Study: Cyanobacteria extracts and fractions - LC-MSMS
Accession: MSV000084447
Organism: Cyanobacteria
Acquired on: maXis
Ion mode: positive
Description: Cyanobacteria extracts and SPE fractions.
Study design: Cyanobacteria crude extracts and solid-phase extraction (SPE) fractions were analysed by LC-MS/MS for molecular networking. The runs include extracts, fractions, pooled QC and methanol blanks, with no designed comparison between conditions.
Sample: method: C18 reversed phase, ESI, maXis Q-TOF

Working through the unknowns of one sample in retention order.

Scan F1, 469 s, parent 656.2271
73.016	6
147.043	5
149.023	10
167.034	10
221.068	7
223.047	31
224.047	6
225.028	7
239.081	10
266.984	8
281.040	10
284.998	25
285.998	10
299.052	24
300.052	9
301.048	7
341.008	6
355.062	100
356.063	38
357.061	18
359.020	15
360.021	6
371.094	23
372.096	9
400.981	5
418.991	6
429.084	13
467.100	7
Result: Ranked ion formulas (unconfirmed): C29H38NO16+ 0.13.

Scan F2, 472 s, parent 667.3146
422.239	5
465.226	8
466.229	6
492.213	5
503.241	17
504.248	8
521.253	6
535.304	6
536.308	5
538.258	7
547.237	5 [C33H31N4O4+]
563.301	30
564.302	14
565.246	14 [C33H33N4O5+]
566.251	5
580.304	46
581.306	20
589.280	16 [C36H37N4O4+]
590.283	7
607.290	14 [C36H39N4O5+]
608.294	7
621.309	7 [C37H41N4O5+]
623.322	9 [C37H43N4O5+]
625.266	7 [C35H37N4O7+]
649.303	69 [C38H41N4O6+]
650.306	28
651.310	6
667.313	100 [precursor]
Result: Best ion formula, uncertain: C38H43N4O7+. Confidence 0.55.

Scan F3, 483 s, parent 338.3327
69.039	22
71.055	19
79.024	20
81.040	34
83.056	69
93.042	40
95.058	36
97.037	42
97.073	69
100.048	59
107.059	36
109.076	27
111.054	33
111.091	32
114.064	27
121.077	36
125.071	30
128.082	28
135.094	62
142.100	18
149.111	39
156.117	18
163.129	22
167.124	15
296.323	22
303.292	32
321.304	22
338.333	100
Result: Losses from the precursor: NH3 to 321.304, H2O + NH3 to 303.292, C2H2O to 296.323. By mass alone: 114.064 C4H8N3O+.

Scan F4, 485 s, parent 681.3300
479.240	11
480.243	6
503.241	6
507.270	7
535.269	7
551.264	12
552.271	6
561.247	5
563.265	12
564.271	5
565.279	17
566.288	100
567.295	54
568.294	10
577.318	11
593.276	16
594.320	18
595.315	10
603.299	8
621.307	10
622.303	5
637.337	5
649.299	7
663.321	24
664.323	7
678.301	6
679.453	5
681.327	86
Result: Losses from the precursor: H2O to 663.321. Ranked ion formulas (unconfirmed): C39H45N4O7+ 0.22.

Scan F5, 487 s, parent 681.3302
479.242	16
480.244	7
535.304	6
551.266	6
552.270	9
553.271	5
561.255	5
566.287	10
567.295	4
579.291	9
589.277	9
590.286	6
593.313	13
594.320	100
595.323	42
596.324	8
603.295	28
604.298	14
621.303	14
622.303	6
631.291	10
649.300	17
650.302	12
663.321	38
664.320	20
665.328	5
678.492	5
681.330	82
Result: Losses from the precursor: H2O to 663.321, CH4O to 649.300, C2H4O2 to 621.303. Ranked ion formulas (unconfirmed): C39H45N4O7+ 0.15.

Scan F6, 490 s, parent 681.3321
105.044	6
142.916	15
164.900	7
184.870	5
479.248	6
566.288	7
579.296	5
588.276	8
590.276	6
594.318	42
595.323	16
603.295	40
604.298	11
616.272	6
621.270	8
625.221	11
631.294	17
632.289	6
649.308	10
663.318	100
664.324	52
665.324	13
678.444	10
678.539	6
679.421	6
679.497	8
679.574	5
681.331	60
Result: Losses from the precursor: H2O to 663.318, CH4O to 649.308. Ranked ion formulas (unconfirmed): C31H53O16+ 0.72; C39H45N4O7+ 0.22. The first would be C31H52O16 as [M+H]+. Under C31H53O16+: assigned ions: 663.318 C31H51O15+, 649.308 C30H49O15+, 631.294 C30H47O14+, 621.270 C28H45O15+, 603.295 C29H47O13+, 579.296 C27H47O13+, 479.248 C22H39O11+.

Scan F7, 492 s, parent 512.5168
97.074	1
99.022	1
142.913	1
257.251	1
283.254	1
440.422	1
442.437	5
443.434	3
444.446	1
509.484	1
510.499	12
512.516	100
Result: Ranked ion formulas (unconfirmed): C36H66N+ 0.25.

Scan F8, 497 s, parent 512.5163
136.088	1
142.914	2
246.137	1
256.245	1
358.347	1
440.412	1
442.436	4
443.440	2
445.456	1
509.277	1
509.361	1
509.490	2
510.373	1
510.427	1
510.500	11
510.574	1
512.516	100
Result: Ranked ion formulas (unconfirmed): C36H66N+ 0.17.

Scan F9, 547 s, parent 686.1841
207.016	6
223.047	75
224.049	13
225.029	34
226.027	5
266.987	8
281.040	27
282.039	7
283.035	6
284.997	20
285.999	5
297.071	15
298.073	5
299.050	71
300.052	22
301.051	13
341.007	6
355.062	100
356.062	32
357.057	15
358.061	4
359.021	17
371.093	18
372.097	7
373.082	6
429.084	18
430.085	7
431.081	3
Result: Ranked ion formulas (unconfirmed): C29H37NO16P+ 0.29.

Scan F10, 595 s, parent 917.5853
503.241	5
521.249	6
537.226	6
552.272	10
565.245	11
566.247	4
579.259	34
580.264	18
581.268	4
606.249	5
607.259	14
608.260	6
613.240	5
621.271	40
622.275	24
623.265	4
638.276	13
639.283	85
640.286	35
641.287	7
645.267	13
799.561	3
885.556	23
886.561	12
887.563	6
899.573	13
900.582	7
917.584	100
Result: Losses from the precursor: H2O to 899.573, CH4O to 885.556.

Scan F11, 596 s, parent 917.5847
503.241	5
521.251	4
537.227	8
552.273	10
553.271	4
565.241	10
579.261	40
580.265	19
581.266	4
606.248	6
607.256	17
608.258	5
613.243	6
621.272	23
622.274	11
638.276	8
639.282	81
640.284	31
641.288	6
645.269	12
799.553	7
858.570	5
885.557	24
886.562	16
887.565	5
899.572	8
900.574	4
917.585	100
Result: Losses from the precursor: H2O to 899.572, CH4O to 885.557.

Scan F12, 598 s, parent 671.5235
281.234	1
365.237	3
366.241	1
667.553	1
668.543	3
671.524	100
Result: Likely inorganic or metal-containing ion. A better scan would help confirm this. Confidence 0.78.

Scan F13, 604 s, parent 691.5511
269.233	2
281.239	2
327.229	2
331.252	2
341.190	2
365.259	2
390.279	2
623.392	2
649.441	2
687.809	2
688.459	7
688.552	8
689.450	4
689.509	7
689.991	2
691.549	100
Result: Likely inorganic or metal-containing ion. A better scan would help confirm this. Confidence 0.78.

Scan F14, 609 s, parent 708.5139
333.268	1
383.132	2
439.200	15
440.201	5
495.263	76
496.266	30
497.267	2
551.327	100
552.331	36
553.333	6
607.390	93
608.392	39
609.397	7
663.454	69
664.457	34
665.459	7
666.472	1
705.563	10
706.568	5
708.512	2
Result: Losses from the precursor: C2H7N to 663.454. Ranked ion formulas (unconfirmed): C37H75NO9P+ 0.09.

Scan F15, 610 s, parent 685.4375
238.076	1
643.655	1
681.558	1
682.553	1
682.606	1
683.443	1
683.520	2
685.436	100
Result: Composition C42H63NaO4P+; not identified further. Another ion of the same compound would help confirm this.

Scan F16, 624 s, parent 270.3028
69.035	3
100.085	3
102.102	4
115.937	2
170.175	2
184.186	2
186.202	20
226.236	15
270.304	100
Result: No confident match or formula.

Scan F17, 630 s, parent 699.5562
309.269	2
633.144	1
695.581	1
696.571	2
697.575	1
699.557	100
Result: Likely inorganic or metal-containing ion. Confidence 0.80.

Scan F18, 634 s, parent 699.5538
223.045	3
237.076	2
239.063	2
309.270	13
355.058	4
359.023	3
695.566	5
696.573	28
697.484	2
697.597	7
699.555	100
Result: Likely inorganic or metal-containing ion. A better scan would help confirm this. Confidence 0.78.

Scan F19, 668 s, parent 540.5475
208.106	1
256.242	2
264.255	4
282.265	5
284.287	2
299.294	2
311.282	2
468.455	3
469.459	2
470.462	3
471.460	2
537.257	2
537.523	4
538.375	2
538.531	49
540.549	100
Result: Ranked ion formulas (unconfirmed): C38H70N+ 0.15.
